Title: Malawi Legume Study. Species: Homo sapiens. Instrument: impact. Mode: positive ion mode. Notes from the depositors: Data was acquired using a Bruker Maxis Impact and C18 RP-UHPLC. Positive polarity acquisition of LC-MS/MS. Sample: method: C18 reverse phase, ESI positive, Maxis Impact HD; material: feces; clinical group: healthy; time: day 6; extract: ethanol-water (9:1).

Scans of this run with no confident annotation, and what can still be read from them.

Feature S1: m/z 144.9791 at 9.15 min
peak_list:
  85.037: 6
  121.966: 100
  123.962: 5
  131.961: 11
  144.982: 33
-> Reads as inorganic or metal-containing ion.

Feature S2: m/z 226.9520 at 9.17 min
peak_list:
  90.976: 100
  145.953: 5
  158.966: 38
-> Likely salt cluster ion: C3HO4F3Na3+.

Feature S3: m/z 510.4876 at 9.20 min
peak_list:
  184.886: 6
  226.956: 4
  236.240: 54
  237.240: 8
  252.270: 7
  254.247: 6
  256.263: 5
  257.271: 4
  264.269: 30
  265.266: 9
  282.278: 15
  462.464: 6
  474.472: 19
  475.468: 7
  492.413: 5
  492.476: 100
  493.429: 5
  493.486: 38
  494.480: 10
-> Neutral losses: H2O to 492.476. A weak lead: Cer 32:1;O2, C32H63NO3, [M+H]+.

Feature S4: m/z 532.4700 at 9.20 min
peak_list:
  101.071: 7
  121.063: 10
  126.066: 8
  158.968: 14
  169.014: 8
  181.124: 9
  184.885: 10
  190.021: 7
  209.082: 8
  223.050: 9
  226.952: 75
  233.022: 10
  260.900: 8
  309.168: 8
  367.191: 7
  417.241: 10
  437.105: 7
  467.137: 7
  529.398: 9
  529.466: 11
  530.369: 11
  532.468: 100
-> The ion is C32H63NNaO3+. Another ion of the same compound would help confirm this.

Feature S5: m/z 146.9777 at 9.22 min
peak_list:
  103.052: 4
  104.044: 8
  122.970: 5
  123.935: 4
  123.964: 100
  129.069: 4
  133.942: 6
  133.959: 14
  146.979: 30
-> Reads as inorganic or metal-containing ion.

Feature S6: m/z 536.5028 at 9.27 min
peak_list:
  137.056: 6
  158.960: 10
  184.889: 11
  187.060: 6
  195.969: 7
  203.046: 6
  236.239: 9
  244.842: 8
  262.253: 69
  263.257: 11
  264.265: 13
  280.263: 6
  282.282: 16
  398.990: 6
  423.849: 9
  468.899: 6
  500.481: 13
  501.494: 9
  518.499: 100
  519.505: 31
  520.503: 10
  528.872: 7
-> Neutral losses: 2 H2O to 500.481. Main product ions: 500.481 C34H62NO+, 282.282 C18H36NO+, 262.253 C18H32N+, 236.239 C16H30N+. Ion formula probably C34H66NO3+.

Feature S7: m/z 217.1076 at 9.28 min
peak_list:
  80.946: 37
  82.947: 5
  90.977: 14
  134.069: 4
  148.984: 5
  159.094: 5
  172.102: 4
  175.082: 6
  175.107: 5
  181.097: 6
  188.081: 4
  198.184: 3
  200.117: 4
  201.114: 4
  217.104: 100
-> Reads as inorganic or metal-containing ion. This scan alone may not settle the call.

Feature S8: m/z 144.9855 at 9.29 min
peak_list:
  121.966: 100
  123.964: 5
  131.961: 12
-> Ion formula probably C5H2N2NaS+. Much of the strong signal is not assigned to this ion.

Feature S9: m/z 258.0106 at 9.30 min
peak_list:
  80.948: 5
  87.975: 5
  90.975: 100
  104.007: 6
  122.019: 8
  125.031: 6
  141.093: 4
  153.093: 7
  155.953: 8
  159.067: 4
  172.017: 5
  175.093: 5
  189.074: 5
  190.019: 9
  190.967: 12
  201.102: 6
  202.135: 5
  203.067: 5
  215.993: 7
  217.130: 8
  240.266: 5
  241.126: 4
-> Reads as inorganic or metal-containing ion. This scan alone may not settle the call.

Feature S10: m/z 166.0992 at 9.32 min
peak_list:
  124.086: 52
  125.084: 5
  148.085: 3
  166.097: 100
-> C8H12N3O+; most likely C8H11N3O as [M+H]+. No structure assigned. Class: Organonitrogen compounds. This scan alone may not settle the call.
Ranked candidates for C8H11N3O [M+H]+: N-(2,5-dimethylpyrimidin-4-yl)acetamide, CC(=O)Nc1nc(C)ncc1C (in silico) (0.06) | N-(2,6-dimethylpyrimidin-4-yl)acetamide, CC(=O)Nc1cc(C)nc(C)n1 (in silico) (0.05) | N-(4,6-dimethylpyrimidin-2-yl)acetamide, CC(=O)Nc1nc(C)cc(C)n1 (0.05) | none of these (0.84)

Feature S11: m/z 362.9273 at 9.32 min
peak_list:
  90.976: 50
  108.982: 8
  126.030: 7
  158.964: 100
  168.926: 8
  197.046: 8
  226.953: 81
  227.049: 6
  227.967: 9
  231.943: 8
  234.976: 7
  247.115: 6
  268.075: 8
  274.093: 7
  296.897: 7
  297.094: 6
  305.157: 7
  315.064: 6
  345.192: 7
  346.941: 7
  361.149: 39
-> Reads as inorganic or metal-containing ion.

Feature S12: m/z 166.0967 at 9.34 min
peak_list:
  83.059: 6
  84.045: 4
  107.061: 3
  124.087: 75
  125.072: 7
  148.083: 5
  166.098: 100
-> Neutral losses: C2H2O to 124.087. Assigned ions: 125.072 C6H9N2O+, 124.087 C6H10N3+, 107.061 C6H7N2+, 84.045 C4H6NO+. C8H12N3O+; most likely C8H11N3O as [M+H]+. No structure assigned.
Ranked candidates for C8H11N3O [M+H]+: CC(=O)Nc1ccc(C)c(N)n1 (in silico) (0.08) | CC(=O)Nc1cc(C)cc(N)n1 (in silico) (0.04) | CC(=O)Nc1nc(N)ccc1C (in silico) (0.03) | none of these (0.85)

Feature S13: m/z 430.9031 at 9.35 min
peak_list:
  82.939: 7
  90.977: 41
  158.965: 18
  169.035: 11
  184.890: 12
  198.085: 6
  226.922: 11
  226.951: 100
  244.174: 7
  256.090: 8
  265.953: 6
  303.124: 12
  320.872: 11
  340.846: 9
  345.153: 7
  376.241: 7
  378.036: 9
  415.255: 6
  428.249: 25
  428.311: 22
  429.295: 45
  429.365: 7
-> Reads as inorganic or metal-containing ion. This scan alone may not settle the call.

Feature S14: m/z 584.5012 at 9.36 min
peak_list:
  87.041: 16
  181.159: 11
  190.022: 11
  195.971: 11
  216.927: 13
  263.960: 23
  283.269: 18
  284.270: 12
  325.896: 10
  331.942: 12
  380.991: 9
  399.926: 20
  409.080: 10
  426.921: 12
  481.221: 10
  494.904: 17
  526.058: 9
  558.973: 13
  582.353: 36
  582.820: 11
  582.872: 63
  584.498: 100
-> Ion formula probably C36H67NNaO3+. Another ion of the same compound would help confirm this. Much of the strong signal is not assigned to this ion.

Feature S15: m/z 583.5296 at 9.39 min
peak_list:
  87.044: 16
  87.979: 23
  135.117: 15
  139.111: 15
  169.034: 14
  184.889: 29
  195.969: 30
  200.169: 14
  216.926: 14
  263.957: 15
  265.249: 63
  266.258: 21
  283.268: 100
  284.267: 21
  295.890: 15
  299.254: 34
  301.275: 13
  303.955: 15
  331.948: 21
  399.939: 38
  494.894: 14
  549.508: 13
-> Ion formula probably C36H71O5+. Much of the strong signal is not assigned to this ion.

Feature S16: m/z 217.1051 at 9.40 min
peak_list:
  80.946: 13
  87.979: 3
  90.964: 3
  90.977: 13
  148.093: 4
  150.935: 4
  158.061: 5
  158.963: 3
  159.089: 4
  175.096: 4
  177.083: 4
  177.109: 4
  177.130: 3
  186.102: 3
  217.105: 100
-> Reads as inorganic or metal-containing ion. This scan alone may not settle the call.

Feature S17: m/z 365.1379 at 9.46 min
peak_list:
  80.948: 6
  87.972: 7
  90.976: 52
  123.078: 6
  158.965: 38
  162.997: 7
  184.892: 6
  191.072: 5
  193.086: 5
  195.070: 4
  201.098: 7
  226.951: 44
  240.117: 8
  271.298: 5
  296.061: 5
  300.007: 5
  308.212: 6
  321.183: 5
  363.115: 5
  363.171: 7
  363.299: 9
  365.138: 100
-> Ion formula probably C20H22NaO5+. This scan alone may not settle the call. Much of the strong signal is not assigned to this ion.

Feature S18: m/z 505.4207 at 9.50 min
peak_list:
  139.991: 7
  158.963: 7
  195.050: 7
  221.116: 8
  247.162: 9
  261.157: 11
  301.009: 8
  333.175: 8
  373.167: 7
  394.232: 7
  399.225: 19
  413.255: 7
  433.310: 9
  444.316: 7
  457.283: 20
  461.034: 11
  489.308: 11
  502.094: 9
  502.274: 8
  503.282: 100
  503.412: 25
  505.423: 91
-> The ion is C30H58NaO4+. Another ion of the same compound would help confirm this. Much of the strong signal is not assigned to this ion.

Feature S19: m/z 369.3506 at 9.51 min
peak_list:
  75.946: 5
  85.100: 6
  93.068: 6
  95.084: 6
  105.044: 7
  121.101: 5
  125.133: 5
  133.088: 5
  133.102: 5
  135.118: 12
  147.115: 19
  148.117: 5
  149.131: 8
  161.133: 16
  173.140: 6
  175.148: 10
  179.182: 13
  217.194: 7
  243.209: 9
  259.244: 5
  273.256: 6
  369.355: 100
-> The ion is C27H45+. This scan alone may not settle the call.

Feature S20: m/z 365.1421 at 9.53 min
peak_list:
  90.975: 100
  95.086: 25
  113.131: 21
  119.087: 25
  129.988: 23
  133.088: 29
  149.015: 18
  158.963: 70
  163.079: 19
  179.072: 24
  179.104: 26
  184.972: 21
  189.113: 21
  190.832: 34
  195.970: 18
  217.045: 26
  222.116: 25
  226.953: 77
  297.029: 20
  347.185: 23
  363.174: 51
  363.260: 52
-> By mass alone: 113.131 C8H17+, 95.086 C7H11+. No formula scored well. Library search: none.

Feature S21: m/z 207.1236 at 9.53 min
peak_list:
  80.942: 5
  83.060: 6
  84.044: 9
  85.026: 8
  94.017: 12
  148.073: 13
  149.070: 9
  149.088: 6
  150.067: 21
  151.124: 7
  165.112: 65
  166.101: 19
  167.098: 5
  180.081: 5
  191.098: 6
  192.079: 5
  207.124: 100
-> Neutral losses: C2H2O to 165.112. C10H15N4O+; most likely C10H14N4O as [M+H]+. No structure assigned. This scan alone may not settle the call.

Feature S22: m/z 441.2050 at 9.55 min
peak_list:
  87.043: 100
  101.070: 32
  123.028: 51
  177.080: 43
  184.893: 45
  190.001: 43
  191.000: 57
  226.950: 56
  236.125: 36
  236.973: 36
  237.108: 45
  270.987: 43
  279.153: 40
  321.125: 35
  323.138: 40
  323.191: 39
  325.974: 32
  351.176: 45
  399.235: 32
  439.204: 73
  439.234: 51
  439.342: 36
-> Neutral losses: C6H10O5 to 279.153. By mass alone: 101.070 C4H9N2O+, 87.043 C4H7O2+. No formula scored well. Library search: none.
